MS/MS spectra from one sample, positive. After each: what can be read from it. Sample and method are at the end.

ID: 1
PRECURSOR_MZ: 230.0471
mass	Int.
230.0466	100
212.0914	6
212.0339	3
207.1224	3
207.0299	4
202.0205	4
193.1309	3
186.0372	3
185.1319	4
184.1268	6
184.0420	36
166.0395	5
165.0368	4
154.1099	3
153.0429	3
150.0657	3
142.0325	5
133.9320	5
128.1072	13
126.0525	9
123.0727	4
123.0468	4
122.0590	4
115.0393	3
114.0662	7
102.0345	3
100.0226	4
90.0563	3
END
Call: Precursor loses CH2O2 to 184.0420. Small ions: 115.0393 C5H7O3+, 102.0345 C7H4N+. Formula: undetermined. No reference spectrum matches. Observed at 0.7 min.

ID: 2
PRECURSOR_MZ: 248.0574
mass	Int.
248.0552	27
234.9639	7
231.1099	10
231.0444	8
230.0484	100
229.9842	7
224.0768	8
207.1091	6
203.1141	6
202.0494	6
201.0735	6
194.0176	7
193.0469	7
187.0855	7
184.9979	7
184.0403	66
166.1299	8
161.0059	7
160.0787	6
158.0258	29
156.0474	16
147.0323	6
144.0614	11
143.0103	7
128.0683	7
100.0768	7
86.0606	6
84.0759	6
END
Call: Precursor loses CH2O2 + H2O to 184.0403. Small ions: 86.0606 C4H8NO+. Candidate ion formulas, none certain: C9H14NO5S+ (score 0.57, explains 42%). If right, neutral C9H13NO5S, [M+H]+. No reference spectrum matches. Observed at 0.7 min.

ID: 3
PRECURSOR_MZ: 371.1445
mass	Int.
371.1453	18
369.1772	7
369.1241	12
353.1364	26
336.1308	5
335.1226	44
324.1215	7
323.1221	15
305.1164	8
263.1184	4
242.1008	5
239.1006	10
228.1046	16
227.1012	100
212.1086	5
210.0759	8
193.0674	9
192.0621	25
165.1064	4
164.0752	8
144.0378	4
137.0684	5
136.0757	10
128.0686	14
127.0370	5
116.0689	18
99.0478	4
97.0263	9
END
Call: Precursor loses 2 H2O to 335.1226, C5H8O4 to 239.1006. Best ion formula, uncertain: C16H23N2O8+. Estimated probability 0.65. Observed at 0.6 min.

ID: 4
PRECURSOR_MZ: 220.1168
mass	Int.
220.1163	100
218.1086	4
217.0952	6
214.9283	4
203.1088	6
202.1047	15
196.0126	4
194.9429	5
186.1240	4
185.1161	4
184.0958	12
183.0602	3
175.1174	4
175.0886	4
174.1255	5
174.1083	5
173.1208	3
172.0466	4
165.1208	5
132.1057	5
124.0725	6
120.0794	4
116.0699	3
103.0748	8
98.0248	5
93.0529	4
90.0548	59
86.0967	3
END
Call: Precursor loses H2O to 202.1047, 2 H2O to 184.0958. Likely formula C9H17NO5 ([M+H]+, ion C9H18NO5+). Class: Carboxylic acids and derivatives. Estimated probability 0.90. Observed at 0.9 min.
Chance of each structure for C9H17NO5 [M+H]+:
pantothenic acid, CC(C)(CO)C(O)C(=O)NCCC(=O)O, p=0.35
not listed, p=0.65

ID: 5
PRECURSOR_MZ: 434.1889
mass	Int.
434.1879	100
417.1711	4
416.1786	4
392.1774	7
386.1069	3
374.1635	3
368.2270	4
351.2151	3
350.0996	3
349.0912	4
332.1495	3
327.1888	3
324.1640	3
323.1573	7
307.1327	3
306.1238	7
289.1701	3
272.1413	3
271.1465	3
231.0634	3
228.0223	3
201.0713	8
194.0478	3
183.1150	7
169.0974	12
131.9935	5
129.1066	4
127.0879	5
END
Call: Precursor loses H2O to 416.1786, C2H2O to 392.1774. Formula: undetermined. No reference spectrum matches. Observed at 0.7 min.

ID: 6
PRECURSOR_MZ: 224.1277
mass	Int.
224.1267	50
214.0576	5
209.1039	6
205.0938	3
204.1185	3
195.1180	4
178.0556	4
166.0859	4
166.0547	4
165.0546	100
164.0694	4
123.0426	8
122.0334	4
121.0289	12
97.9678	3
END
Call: Precursor loses C3H9N to 165.0546. Composition C12H18NO3+; not identified further. This scan alone may not settle the call. Estimated probability 0.93. Observed at 0.9 min.

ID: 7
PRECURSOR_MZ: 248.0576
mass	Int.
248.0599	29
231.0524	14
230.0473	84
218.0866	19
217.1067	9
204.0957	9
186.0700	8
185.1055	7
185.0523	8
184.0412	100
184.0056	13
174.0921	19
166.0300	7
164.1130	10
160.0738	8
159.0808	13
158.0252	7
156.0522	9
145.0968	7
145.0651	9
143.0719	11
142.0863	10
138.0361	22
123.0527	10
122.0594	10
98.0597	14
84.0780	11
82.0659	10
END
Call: Precursor loses H2O to 230.0473, CH2O2 + H2O to 184.0412. Small ions: 82.0659 C5H8N+. Candidate ion formulas, none certain: C9H14NO5S+ (score 0.23, explains 54%). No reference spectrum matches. Observed at 0.7 min.

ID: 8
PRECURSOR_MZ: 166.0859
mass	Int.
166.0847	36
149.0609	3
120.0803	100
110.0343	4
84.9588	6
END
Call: Precursor loses CH2O2 to 120.0803. Tentatively Phenylalanine, NC(Cc1ccccc1)C(=O)O (C9H11NO2, [M+H]+). This scan alone may not settle the call. Estimated probability 0.68. Observed at 0.6 min.
Chance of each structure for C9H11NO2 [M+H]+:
Phenylalanine, NC(Cc1ccccc1)C(=O)O, p=0.68
not listed, p=0.32

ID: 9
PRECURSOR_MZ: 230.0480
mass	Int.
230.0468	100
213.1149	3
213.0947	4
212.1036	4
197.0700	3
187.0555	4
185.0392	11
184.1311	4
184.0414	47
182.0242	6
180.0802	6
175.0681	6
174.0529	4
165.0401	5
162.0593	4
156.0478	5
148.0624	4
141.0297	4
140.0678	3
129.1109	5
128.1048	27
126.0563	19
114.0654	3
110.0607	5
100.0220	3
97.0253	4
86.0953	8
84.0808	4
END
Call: Precursor loses CH2O2 to 184.0414. Best ion formula, uncertain: C9H12NO4S+. Observed at 0.7 min.

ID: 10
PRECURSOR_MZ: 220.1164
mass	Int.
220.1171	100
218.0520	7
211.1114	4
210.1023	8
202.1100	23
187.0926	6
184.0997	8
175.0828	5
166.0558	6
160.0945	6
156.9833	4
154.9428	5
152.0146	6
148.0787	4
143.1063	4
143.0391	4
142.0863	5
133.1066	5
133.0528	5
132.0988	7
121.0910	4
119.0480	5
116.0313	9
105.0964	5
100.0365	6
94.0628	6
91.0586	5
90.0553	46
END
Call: Precursor loses C2H4O2 to 160.0945. Best ion formula, uncertain: C9H18NO5+. Observed at 0.9 min.

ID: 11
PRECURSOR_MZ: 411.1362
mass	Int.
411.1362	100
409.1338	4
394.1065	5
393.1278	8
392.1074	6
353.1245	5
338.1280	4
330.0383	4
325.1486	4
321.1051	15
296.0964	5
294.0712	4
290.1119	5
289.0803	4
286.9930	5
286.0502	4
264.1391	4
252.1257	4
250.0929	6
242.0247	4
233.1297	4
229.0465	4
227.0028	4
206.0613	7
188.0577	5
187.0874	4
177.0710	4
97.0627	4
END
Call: Candidate ion formulas, none certain: C22H23N2O4S+ (score 0.71, explains 72%). If right, neutral C22H22N2O4S, [M+H]+. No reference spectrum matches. Observed at 0.7 min.

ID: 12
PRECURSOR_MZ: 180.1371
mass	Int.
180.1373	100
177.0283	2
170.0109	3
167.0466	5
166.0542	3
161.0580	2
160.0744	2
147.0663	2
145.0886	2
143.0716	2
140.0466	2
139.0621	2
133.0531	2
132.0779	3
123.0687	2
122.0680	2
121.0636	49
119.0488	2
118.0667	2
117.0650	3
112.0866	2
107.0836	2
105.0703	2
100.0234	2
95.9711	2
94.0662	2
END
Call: Precursor loses C3H9N to 121.0636. Best ion formula, uncertain: C11H18NO+. Estimated probability 0.68. Observed at 0.6 min.

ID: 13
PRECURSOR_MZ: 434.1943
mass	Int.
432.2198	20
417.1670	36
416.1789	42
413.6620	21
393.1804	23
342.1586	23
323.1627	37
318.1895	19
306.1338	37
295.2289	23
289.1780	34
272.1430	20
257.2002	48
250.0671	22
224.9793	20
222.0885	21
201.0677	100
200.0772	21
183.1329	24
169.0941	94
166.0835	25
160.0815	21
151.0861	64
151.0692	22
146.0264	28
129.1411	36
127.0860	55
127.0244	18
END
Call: Precursor loses NH3 to 417.1670, C6H10O5 to 272.1430. Formula: undetermined. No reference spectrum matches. Observed at 0.8 min.

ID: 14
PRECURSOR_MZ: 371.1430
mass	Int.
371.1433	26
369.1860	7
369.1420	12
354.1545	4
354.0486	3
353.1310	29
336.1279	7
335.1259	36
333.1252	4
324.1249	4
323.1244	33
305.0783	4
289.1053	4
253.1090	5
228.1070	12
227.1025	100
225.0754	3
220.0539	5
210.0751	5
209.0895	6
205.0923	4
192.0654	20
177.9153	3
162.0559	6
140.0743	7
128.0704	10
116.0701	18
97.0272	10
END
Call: Precursor loses H2O to 353.1310. Small ions: 116.0701 C5H10NO2+. Formula: undetermined. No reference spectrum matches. Observed at 0.6 min.

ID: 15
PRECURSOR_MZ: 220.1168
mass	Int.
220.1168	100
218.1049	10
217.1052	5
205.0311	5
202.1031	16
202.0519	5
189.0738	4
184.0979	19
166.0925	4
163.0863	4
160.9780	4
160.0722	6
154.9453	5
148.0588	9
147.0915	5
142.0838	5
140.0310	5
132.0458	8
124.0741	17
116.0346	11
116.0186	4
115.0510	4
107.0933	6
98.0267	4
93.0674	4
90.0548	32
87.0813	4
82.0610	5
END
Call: Precursor loses CH5N to 189.0738. Tentatively pantothenic acid, CC(C)(CO)C(O)C(=O)NCCC(=O)O (C9H17NO5, [M+H]+). Observed at 0.9 min.

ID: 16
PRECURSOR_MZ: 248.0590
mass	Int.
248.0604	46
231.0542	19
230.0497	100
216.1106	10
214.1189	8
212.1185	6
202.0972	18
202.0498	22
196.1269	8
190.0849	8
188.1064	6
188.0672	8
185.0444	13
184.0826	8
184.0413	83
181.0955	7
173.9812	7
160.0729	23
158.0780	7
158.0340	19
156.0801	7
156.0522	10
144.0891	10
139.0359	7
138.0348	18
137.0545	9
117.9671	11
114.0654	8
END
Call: Precursor loses CH2O2 + H2O to 184.0413. Best ion formula, uncertain: C9H14NO5S+. Observed at 0.8 min.

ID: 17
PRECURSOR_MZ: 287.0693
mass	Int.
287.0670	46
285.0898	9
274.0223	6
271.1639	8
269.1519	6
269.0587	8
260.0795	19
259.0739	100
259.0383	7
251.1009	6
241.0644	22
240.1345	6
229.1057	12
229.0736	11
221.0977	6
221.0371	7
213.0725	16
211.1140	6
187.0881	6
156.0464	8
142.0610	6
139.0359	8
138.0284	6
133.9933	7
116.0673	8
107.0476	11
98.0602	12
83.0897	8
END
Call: Precursor loses CO to 259.0739, CH2O2 to 241.0644. Candidate ion formulas, none certain: C11H15N2O5S+ (score 0.43, explains 54%). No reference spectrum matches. Observed at 0.8 min.

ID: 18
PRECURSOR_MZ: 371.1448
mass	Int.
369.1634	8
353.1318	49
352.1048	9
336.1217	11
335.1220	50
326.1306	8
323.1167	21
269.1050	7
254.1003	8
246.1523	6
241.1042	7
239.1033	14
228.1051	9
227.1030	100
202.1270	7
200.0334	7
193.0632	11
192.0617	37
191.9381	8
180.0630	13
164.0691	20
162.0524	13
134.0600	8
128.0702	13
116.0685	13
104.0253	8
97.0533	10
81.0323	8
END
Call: Precursor loses H2O to 353.1318, 2 H2O to 335.1220, C5H8O4 to 239.1033. Formula: undetermined. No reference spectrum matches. Observed at 0.6 min.

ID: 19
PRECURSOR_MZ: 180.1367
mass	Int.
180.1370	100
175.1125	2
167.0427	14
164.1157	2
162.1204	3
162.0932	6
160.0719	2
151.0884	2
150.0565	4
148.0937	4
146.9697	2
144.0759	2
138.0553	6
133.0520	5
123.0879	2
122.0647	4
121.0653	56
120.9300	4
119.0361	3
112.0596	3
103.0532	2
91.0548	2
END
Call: Composition C11H18NO+; not identified further. This scan alone may not settle the call. Estimated probability 0.92. Observed at 0.5 min.

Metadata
Organism: Homo sapiens
Mass spectrometer: maXis impact HD
Method: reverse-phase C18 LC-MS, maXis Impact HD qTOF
Material: stool (fecal swab)
Extract: 90% ethanol-water
Title: American Gut Phase 1 - Metabolomics
Repository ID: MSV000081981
